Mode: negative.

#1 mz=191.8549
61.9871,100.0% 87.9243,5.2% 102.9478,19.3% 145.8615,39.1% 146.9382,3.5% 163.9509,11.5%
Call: Likely inorganic or metal-containing ion. The spectrum may be mixed. Retention 7.6 min. Collision energy 30.

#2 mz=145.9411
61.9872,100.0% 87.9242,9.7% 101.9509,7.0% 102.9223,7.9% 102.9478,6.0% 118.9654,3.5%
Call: Likely inorganic or metal-containing ion. The spectrum may be mixed. Retention 7.6 min. Collision energy 30.

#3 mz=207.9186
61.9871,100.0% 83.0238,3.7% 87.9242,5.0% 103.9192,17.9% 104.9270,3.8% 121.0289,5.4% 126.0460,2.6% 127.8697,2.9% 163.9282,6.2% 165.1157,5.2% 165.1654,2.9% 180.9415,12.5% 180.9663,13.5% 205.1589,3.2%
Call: Likely inorganic or metal-containing ion. Retention 7.6 min. Collision energy 30.

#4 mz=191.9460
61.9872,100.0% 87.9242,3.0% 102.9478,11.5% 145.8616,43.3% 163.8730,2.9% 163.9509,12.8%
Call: Likely inorganic or metal-containing ion. Retention 7.6 min. Collision energy 30.

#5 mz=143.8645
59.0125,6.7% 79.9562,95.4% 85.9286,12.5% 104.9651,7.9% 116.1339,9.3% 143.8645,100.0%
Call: Likely inorganic or metal-containing ion. This scan alone may not settle the call. Retention 7.6 min. Collision energy 30.

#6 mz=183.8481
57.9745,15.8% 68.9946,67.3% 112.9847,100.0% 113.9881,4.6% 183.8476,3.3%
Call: Likely inorganic or metal-containing ion. Retention 7.6 min. Collision energy 30.

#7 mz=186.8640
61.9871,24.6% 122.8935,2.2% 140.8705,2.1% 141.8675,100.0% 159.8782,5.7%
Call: Likely inorganic or metal-containing ion. Retention 7.6 min. Collision energy 30.

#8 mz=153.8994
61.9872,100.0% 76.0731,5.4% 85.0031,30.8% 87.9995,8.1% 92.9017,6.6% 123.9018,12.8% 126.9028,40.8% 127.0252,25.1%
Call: Likely inorganic or metal-containing ion. Retention 7.6 min. Collision energy 30.

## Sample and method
Source: Homo sapiens
Mass spectrometer: Thermo Q Exactive Orbitrap
Sample: treatment: normoxia (control); method: negative mode, reversed phase; material: cultured cells; time: 24 h; strain: 5637 bladder cancer cell line; sample source: 5637 cells
Dataset: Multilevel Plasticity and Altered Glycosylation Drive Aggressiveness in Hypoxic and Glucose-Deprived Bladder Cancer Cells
